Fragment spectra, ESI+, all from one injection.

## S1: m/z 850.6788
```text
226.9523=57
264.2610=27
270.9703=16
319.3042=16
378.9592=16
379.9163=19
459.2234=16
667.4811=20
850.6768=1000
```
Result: Ion formula probably C48H93NNaO9+. This ion alone may not settle the call. Retention 10.9 min.

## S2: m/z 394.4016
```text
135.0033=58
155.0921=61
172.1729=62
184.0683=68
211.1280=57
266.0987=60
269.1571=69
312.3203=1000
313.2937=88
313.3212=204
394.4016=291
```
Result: Ion formula probably C26H52NO+. A better scan would help confirm this. Some main peaks are unassigned, so the spectrum may be mixed. Retention 9.1 min.

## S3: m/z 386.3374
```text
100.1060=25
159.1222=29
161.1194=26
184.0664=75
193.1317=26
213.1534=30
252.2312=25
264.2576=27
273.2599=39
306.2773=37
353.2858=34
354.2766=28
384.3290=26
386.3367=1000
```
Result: Ion formula probably C24H45NNaO+. This ion alone may not settle the call. Retention 8.3 min.

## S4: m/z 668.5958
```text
135.0066=32
158.9670=30
226.9520=79
270.9827=30
284.2676=25
310.3384=29
311.1766=23
311.2919=1000 "C20H39O2+"
312.2977=153
325.2075=26
329.1300=26
331.0663=24
421.2357=42
666.6403=151
```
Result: Ion formula probably C44H78NO3+. A better scan would help confirm this. Retention 10.8 min.

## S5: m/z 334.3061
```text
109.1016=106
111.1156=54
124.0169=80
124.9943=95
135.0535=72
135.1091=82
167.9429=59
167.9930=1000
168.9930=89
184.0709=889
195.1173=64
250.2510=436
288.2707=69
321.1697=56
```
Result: By mass alone: 111.1156 C8H15+, 109.1016 C8H13+. No formula scored well. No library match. Retention 8.4 min.

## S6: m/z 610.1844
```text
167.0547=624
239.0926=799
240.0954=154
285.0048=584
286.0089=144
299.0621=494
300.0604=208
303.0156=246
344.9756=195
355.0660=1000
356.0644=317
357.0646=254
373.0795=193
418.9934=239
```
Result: Reads as siloxane background ion. Retention 9.8 min.

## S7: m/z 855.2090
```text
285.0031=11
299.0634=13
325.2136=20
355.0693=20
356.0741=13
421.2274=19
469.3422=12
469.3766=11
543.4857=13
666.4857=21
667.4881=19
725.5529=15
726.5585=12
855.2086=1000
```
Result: Ion formula probably C42H40NaO18+. A better scan would help confirm this. Retention 9.4 min.

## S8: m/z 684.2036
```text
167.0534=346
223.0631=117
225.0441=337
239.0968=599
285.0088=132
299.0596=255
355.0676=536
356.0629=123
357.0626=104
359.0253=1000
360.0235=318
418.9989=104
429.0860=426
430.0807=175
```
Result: Reads as siloxane background ion. A better scan would help confirm this. Retention 10.4 min.

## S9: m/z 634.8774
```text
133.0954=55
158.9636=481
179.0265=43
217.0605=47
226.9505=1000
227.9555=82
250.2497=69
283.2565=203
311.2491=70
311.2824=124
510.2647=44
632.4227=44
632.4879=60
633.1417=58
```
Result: Reads as inorganic or metal-containing ion. Retention 10.2 min.

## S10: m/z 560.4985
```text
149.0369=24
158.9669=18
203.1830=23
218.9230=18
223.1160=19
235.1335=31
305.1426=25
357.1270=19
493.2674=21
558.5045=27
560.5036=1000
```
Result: Ion formula probably C36H66NO3+. A better scan would help confirm this. Retention 9.4 min.

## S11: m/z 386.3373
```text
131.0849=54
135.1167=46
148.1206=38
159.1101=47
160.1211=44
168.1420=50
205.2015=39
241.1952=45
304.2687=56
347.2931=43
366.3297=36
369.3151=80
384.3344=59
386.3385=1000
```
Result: Ion formula probably C26H44NO+. A better scan would help confirm this. Retention 8.2 min.

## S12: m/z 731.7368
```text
184.0725=86
284.2933=185 "C18H38NO+"
285.2953=30
366.3706=1000 "C24H48NO+"
367.3751=252
368.3815=39
```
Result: Ion formula probably C48H95N2O2+. Retention 8.6 min.

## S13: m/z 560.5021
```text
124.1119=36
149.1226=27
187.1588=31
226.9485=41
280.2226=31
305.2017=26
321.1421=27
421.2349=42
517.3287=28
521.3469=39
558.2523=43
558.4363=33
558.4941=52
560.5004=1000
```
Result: Ion formula probably C36H66NO3+. A better scan would help confirm this. Retention 9.3 min.

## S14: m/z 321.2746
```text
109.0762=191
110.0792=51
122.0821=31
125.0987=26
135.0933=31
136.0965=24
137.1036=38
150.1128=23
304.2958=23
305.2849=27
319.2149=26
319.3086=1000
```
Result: Ion formula probably C19H38NaO2+. This ion alone may not settle the call. Some main peaks are unassigned, so the spectrum may be mixed. Retention 8.8 min.

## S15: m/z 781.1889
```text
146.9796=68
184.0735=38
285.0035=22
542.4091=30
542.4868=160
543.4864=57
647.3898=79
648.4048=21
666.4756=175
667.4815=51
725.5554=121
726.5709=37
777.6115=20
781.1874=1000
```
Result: Reads as siloxane background ion. A better scan would help confirm this. Retention 9.0 min.

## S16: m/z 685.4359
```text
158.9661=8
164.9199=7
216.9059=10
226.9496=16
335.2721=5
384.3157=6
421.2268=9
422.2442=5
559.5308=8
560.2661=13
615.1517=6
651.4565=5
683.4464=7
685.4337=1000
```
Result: Ion formula C42H63NaO4P+; adduct and structure open. This ion alone may not settle the call. Retention 9.8 min.

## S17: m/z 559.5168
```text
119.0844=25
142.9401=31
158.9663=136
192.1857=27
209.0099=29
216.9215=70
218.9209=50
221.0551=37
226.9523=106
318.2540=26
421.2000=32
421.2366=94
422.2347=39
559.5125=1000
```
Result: Reads as inorganic or metal-containing ion. A better scan would help confirm this. Retention 9.8 min.

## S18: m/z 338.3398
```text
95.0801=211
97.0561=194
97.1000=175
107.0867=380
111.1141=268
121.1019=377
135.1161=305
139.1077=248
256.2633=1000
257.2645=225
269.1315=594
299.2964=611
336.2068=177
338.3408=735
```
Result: Ion formula probably C22H44NO+. A better scan would help confirm this. Some main peaks are unassigned, so the spectrum may be mixed. Retention 8.8 min.

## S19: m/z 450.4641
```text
176.0643=27
368.2723=21
368.3854=1000 "C24H50NO+"
369.3890=312
450.4632=315 "precursor"
```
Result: Ion C30H60NO+, likely [M+H]+ of C30H59NO; structure open. Retention 10.1 min.
Possible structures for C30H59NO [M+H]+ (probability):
  CCCCCCCCCCCCCCCCCCCCCCCC(=O)NC1CCCCC1 (in silico) 0.10
  something else 0.90

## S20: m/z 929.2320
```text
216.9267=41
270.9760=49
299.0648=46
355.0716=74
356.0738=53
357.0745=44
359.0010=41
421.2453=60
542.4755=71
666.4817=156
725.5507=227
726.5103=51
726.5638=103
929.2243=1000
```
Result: Reads as siloxane background ion. A better scan would help confirm this. Retention 9.7 min.

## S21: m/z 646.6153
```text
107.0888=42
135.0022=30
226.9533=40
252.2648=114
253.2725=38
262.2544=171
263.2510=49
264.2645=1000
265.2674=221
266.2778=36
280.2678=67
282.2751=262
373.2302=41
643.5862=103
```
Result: Ion formula C42H80NO3+; adduct and structure open. A better scan would help confirm this. Some main peaks are unassigned, so the spectrum may be mixed. Retention 10.7 min.

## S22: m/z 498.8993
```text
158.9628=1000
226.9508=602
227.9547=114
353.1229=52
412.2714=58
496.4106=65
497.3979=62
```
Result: Reads as inorganic or metal-containing ion. Retention 10.3 min.

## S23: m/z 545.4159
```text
305.1634=11
371.2636=19
485.3578=408 "C29H50NaO4+"
486.2593=14
486.3663=118
487.2622=11
487.3709=23
488.3283=10
503.2993=14
503.3758=83
504.3866=21
528.4318=9
543.3773=10
545.4152=1000 "precursor"
```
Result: Ion formula probably C32H58NaO5+. A better scan would help confirm this. Retention 8.5 min.

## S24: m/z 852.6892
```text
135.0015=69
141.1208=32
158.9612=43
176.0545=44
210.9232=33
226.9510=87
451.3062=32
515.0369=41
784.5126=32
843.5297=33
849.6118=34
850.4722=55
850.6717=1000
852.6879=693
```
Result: Ion formula probably C47H96N3NaO6P+. This ion alone may not settle the call. Retention 10.9 min.

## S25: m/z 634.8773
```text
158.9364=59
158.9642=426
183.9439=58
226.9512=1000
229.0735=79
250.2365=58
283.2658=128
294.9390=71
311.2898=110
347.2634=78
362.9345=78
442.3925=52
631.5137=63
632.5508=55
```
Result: Reads as inorganic or metal-containing ion. Retention 10.9 min.

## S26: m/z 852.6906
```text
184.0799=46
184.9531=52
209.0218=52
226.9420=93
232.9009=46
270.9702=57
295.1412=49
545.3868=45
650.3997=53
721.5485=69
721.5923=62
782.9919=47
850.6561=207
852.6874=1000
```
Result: Ion formula probably C47H96N3NaO6P+. This ion alone may not settle the call. Retention 10.8 min.

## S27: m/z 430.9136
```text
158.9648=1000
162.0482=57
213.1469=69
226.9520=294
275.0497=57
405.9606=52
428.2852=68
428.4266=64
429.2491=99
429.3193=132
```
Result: Reads as inorganic or metal-containing ion. Retention 10.3 min.

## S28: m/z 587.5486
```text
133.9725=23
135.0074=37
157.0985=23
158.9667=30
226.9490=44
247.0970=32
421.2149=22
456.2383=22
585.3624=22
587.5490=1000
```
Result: Reads as inorganic or metal-containing ion. A better scan would help confirm this. Retention 10.6 min.

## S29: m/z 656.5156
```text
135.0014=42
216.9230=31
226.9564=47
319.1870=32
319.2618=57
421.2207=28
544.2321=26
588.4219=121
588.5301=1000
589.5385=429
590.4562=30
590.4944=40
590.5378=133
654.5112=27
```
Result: Reads as inorganic or metal-containing ion. Retention 9.9 min.

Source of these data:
Source given for the study: animalia
MS platform: maXis
Preparation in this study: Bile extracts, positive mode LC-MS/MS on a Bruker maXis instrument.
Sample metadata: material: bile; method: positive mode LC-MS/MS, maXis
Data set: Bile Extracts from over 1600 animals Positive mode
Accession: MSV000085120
